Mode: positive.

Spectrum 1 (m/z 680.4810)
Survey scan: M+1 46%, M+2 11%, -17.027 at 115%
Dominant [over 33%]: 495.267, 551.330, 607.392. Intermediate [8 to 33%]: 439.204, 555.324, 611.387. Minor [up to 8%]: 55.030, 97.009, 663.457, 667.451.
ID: [M+NH4]+ of C42H63O4P; best candidate, uncertain: Tris(2,4-di-tert-butylphenyl)phosphate, CC(C)(C)c1ccc(OP(=O)(Oc2ccc(C(C)(C)C)cc2C(C)(C)C)Oc2ccc(C(C)(C)C)cc2C(C)(C)C)c(C(C)(C)C)c1. Class: Organic phosphoric acids and derivatives. Eluted at 11.2 min. Energy setting: 27.5.
Structure candidates for C42H63O4P [M+NH4]+, most likely first: Tris(2,4-di-tert-butylphenyl)phosphate, CC(C)(C)c1ccc(OP(=O)(Oc2ccc(C(C)(C)C)cc2C(C)(C)C)Oc2ccc(C(C)(C)C)cc2C(C)(C)C)c(C(C)(C)C)c1 (64%); other (36%)
Peak assignments: 439.204 C26H32O4P+; 495.267 C30H40O4P+; 551.330 C34H48O4P+; 607.392 C38H56O4P+; 663.457 C42H64O4P+

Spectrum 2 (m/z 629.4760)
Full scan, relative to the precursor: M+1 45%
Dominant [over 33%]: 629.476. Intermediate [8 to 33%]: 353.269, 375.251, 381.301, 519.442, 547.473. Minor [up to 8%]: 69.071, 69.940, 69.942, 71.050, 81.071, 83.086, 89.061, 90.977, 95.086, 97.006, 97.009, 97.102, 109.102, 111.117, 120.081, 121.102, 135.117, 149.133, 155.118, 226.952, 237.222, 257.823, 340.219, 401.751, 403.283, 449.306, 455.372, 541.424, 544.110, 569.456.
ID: Ion formula probably C37H66NaO6+. Eluted at 11.2 min. Energy setting: 27.5.
Peak assignments: 69.071 C5H9+; 71.050 C4H7O+; 81.071 C6H9+; 83.086 C6H11+; 95.086 C7H11+; 97.102 C7H13+; 109.102 C8H13+; 111.117 C8H15+; 121.102 C9H13+; 135.117 C10H15+; 149.133 C11H17+; 237.222 C16H29O+; 381.301 C23H41O4+; 403.283 C23H40NaO4+; 455.372 C25H52NaO5+; 541.424 C33H58NaO4+; 569.456 C35H62NaO4+; 629.476 C37H66NaO6+ precursor

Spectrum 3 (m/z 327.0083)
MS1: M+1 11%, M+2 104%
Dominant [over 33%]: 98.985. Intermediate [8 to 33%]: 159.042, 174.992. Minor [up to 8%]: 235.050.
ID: Ion formula probably C9H19Cl3O4P+. Eluted at 11.2 min. Energy setting: 27.5.

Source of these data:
Organism or sample type: Homo sapiens
MS platform: Thermo Q Exactive Orbitrap
This injection: time: day 19; extract: hexane phase; strain: TERT-hWA; method: hexane phase; reversed phase C18; positive mode; material: Adipocyte spheroids; treatment: adipogenic differentiation cocktail
Dataset: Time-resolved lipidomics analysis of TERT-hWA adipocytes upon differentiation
